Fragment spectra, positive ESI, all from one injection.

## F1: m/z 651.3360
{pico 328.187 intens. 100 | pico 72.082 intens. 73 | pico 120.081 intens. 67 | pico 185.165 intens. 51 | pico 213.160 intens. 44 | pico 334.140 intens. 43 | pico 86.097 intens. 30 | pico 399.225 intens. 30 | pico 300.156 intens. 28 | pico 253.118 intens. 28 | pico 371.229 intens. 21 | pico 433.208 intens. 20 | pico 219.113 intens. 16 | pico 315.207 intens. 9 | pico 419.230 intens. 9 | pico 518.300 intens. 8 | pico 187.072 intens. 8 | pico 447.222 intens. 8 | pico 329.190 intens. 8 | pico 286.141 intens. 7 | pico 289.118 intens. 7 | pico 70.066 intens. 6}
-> Low-mass fragments fit 120.081 C8H10N+, 86.097 C5H12N+, 72.082 C4H10N+, 70.066 C4H8N+. Possible markers: 120.081 (phenylalanine immonium), 86.097 (leucine or isoleucine immonium). Retention time: 7.5 min.

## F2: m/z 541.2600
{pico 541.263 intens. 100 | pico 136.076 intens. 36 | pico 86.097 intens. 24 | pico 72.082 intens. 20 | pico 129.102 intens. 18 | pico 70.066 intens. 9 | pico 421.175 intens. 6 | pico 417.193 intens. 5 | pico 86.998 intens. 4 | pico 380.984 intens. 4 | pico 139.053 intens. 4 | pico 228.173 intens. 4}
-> Low-mass fragments fit 136.076 C8H10NO+, 86.097 C5H12N+, 72.082 C4H10N+, 70.066 C4H8N+. Possible markers: 136.076 (tyrosine immonium), 86.097 (leucine or isoleucine immonium), 70.066 (proline immonium). Retention time: 7.5 min.

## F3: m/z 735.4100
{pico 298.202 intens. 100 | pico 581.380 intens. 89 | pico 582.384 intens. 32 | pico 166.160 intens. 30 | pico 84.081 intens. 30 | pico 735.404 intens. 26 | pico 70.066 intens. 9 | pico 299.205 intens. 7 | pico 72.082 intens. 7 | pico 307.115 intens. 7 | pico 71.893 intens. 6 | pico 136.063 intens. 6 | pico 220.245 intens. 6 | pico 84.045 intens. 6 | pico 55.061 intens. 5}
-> Low-mass fragments fit 166.160 C11H20N+, 84.081 C5H10N+, 84.045 C4H6NO+, 72.082 C4H10N+, 70.066 C4H8N+. Possible markers: 84.081 (lysine or pipecolate immonium). Retention time: 7.5 min.

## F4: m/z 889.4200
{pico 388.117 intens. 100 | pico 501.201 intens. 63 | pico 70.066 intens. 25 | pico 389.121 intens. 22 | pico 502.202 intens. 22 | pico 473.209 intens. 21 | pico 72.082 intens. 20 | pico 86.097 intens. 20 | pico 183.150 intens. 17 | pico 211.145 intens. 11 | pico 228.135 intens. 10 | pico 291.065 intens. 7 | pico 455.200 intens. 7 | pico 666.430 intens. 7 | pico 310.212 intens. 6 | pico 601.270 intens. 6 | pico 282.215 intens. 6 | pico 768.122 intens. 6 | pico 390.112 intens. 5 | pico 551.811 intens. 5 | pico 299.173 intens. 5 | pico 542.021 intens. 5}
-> Low-mass fragments fit 86.097 C5H12N+, 72.082 C4H10N+, 70.066 C4H8N+. Possible markers: 86.097 (leucine or isoleucine immonium), 70.066 (proline immonium). Retention time: 7.7 min.

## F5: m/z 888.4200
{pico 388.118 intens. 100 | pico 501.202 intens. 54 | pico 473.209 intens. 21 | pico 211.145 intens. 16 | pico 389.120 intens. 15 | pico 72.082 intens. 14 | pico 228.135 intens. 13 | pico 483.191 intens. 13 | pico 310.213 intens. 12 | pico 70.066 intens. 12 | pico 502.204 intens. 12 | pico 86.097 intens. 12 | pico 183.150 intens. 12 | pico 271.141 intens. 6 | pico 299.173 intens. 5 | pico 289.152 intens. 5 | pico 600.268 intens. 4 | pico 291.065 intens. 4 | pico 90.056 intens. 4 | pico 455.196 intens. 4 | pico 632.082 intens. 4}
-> Low-mass fragments fit 86.097 C5H12N+, 72.082 C4H10N+, 70.066 C4H8N+. Retention time: 7.7 min.

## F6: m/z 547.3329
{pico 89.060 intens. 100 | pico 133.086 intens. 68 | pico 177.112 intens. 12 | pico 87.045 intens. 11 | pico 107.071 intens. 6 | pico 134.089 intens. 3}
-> Likely dodecaethylene glycol, OCCOCCOCCOCCOCCOCCOCCOCCOCCOCCOCCOCCO (C24H50O13, [M+H]+). Confidence 0.84. Retention time: 7.6 min.
Ranked candidates for C24H50O13 [M+H]+: 84% dodecaethylene glycol, OCCOCCOCCOCCOCCOCCOCCOCCOCCOCCOCCOCCO | 16% other
Peaks: m/z 87.045 C4H7O2+ | m/z 89.060 C4H9O2+ from *CCOCCO | m/z 107.071 C4H11O3+ from *OCCOCCO | m/z 133.086 C6H13O3+ from *CCOCCOCCO | m/z 177.112 C8H17O4+ from *CCOCCOCCOCCO

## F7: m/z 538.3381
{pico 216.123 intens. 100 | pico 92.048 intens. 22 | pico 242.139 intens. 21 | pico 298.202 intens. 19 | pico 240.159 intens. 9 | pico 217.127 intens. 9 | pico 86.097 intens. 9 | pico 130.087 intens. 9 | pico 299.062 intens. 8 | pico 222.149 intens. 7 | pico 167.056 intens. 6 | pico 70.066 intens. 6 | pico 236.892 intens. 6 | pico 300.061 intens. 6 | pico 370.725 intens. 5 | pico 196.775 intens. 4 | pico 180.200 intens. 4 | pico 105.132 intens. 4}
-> Candidate ion formulas, none certain: C29H48NO8+ (63% of fragment height). Under C29H48NO8+: main product ions: 298.202 C16H28NO4+, 242.139 C12H20NO4+, 240.159 C13H22NO3+, 216.123 C10H18NO4+, 167.056 C5H11O6+, 130.087 C6H12NO2+, 86.097 C5H12N+, 70.066 C4H8N+. Retention time: 7.6 min.

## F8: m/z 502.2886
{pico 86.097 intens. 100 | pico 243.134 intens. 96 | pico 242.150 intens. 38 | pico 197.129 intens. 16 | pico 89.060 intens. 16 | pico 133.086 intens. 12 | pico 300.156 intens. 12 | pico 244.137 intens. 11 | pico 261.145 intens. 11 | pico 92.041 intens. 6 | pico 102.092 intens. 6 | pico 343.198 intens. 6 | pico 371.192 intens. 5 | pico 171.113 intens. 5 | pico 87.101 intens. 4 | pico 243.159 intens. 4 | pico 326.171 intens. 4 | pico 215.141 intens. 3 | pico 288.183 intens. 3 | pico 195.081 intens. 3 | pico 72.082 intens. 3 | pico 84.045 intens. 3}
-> Best ion formula, uncertain: C22H40N5O8+. Confidence 0.60. Retention time: 7.8 min.
Peaks: m/z 86.097 C5H12N+ | m/z 89.060 C4H9O2+ | m/z 102.092 C5H12NO+ | m/z 133.086 C6H13O3+ | m/z 171.113 C8H15N2O2+ | m/z 197.129 C10H17N2O2+ | m/z 242.150 C11H20N3O3+ | m/z 243.134 C11H19N2O4+ | m/z 261.145 C11H21N2O5+ | m/z 300.156 C13H22N3O5+ | m/z 343.198 C15H27N4O5+

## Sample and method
Source: Nostoc punctiforme
Mass spectrometer: Q Exactive
Preparation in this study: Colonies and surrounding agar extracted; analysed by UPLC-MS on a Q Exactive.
Genotype: wild type
Strain: ATCC 29133 (PCC 73102)
Extract: colony and surrounding agar
Title: Nostoc punctiforme ATCC 29133
Repository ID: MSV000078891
